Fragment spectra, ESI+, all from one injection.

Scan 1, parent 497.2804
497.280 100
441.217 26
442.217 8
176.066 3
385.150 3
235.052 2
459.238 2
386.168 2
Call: Tentative composition C24H41N4O5S+. A better scan would help confirm this. tR 5.7 min.

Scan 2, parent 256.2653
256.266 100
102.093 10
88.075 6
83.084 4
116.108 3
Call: The ion is C16H34NO+. A better scan would help confirm this. tR 5.8 min.

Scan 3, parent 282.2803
102.092 100 C5H12NO+ (C13H24 lost)
97.102 71 C7H13+ (C11H23NO lost)
107.086 63 C8H11+ (C10H25NO lost)
114.093 52
83.086 40 C6H11+ (C12H25NO lost)
69.072 34
91.057 29
186.186 27 C11H24NO+ (C7H12 lost)
282.279 26 precursor
100.076 26 C5H10NO+ (C13H26 lost)
97.066 25 C6H9O+ (C12H27N lost)
113.099 21
81.071 21 C6H9+
95.088 20
93.070 20 C7H9+ (C11H27NO lost)
111.115 18
Call: Ion C18H36NO+, likely [M+H]+ of C18H35NO; structure open. Estimated probability 0.80. tR 6.3 min.

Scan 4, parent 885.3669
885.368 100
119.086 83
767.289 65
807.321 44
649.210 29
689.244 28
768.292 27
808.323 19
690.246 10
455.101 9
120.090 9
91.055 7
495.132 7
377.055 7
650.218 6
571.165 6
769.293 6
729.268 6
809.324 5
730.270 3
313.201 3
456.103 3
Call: Losses from the precursor: C6H6 to 807.321. Fragments with one fitting formula: 119.086 C9H11+, 91.055 C7H7+. Formula: undetermined. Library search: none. tR 6.6 min.

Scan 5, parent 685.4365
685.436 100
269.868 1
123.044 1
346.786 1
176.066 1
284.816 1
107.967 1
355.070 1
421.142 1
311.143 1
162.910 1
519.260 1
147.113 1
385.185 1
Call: Likely siloxane background ion. A better scan would help confirm this. Estimated probability 0.93. tR 7.0 min.

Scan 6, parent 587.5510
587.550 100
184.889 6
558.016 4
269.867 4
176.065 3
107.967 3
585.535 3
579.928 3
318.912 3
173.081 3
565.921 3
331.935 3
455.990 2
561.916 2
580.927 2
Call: Likely inorganic or metal-containing ion. Estimated probability 0.65. tR 7.0 min.

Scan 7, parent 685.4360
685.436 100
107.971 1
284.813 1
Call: Likely siloxane background ion. A better scan would help confirm this. Estimated probability 0.93. tR 7.3 min.

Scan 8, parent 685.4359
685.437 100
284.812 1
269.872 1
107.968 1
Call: Likely siloxane background ion. A better scan would help confirm this. Estimated probability 0.93. tR 7.4 min.

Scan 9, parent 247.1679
124.088 100 C6H10N3+ (C6H9N3 lost)
148.088 24 C8H10N3+ (C4H9N3 lost)
83.063 11
184.893 8
107.968 7
162.909 7
245.101 5
Call: Tentative composition C12H19N6+. Estimated probability 0.74. tR 7.5 min.

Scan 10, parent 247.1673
124.088 100 C6H10N3+ (C6H9N3 lost)
148.088 20 C8H10N3+ (C4H9N3 lost)
165.118 12
162.052 8
184.891 7
189.114 6 C10H13N4+ (C2H6N2 lost)
125.091 5
167.003 5
Call: Tentative composition C12H19N6+. Estimated probability 0.74. tR 8.0 min.

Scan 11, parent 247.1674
124.088 100 C6H10N3+ (C6H9N3 lost)
148.087 23 C8H10N3+ (C4H9N3 lost)
107.061 11 C6H7N2+ (C6H12N4 lost)
165.114 9 C8H13N4+ (C4H6N2 lost)
149.091 3
125.088 3
Call: Tentative composition C12H19N6+. Estimated probability 0.74. tR 9.2 min.

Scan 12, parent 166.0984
124.087 100 C6H10N3+ (C2H2O lost)
83.061 32 C4H7N2+ (C4H5NO lost)
120.080 14
103.054 8
148.088 6 C8H10N3+ (H2O lost)
107.060 5 C6H7N2+ (C2H5NO lost)
84.064 4
Call: Ion C8H12N3O+, likely [M+H]+ of C8H11N3O; structure open. Estimated probability 0.84. tR 9.2 min.

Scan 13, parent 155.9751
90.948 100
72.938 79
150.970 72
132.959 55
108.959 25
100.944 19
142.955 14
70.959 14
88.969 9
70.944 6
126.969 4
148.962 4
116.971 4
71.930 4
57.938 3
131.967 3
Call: Likely inorganic or metal-containing ion. Estimated probability 0.80. tR 9.5 min.

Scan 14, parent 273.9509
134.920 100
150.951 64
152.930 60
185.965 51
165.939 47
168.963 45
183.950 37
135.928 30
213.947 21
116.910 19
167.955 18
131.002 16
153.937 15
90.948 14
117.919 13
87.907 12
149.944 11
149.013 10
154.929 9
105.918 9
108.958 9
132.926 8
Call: Likely inorganic or metal-containing ion. Estimated probability 0.80. tR 9.6 min.

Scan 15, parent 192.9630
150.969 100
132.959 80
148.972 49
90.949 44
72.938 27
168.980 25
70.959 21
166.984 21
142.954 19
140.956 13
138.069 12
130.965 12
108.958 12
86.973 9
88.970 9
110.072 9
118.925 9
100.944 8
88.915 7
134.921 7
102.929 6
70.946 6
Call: Likely inorganic or metal-containing ion. Estimated probability 0.80. tR 9.6 min.

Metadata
Source: Bifidobacterium longum subsp. infantis
Acquired on: impact HD
Material: bacterial culture
Strain: ATCC 15697
Time: 48 h
Setting: anaerobic
Treatment: reference chemical compound mix
Medium: diluted BHI
Extract: methanol-water (1:1)
Data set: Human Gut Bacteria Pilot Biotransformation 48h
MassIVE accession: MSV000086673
